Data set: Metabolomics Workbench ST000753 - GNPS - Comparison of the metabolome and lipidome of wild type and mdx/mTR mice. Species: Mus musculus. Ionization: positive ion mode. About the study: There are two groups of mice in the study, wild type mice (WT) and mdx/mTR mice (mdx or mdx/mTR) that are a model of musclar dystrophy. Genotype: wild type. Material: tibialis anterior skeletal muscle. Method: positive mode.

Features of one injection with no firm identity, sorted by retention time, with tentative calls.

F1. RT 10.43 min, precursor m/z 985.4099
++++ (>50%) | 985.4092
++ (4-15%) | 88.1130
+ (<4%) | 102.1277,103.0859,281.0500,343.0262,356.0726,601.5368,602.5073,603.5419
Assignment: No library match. Formula: undetermined. Low-mass fragments fit 103.0859 C4H11N2O+, 102.1277 C6H16N+.

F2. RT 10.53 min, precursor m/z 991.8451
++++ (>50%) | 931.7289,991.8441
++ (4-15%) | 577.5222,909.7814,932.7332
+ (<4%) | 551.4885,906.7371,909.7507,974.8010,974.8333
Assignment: Tentative composition C63H111N2O6+. Another ion of the same compound would help confirm this.

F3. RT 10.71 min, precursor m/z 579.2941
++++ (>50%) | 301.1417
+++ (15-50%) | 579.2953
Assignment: Tentative composition C32H44NaO8+.

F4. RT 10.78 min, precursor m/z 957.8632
++++ (>50%) | 957.8665
++ (4-15%) | 602.5194,629.5486,630.5475,657.5829,658.5802,660.5990,940.8411
+ (<4%) | 632.5679,872.7808
Assignment: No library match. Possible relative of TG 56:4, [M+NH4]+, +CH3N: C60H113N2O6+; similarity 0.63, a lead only. Formula: undetermined.

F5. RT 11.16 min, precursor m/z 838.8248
++++ (>50%) | 565.5536
++ (4-15%) | 537.5189,551.4955,593.5778,653.5444,697.5237,761.5200,773.5278,791.5471,821.8018
Assignment: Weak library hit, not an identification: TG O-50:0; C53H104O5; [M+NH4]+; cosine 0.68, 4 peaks. Formula: undetermined.

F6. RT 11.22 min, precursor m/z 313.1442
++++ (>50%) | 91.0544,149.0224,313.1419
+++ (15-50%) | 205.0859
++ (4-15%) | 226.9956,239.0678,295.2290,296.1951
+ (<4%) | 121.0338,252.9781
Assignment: Likely Benzyl butyl phthalate, CCCCOC(=O)c1ccccc1C(=O)OCc1ccccc1 or a close isomer (C19H20O4, [M+H]+). Class: Benzene and substituted derivatives.
Fragment ions: 91.0544 = C7H7+; 149.0224 = C8H5O3+; 205.0859 = C12H13O3+; 313.1419 = precursor
Candidates for C19H20O4 [M+H]+, with the chance of each: 43% Benzyl butyl phthalate, CCCCOC(=O)c1ccccc1C(=O)OCc1ccccc1; 57% other

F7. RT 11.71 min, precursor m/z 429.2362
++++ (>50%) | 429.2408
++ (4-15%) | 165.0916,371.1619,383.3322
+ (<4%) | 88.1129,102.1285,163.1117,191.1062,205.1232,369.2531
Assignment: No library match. Formula: undetermined. Low-mass fragments fit 165.0916 C10H13O2+, 163.1117 C11H15O+, 102.1285 C6H16N+, 88.1129 C5H14N+.

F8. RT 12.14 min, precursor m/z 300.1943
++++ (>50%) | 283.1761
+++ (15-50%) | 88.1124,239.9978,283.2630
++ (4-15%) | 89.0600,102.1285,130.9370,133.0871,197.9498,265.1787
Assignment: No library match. Formula: undetermined. Low-mass fragments fit 102.1285 C6H16N+, 89.0600 C4H9O2+, 88.1124 C5H14N+.
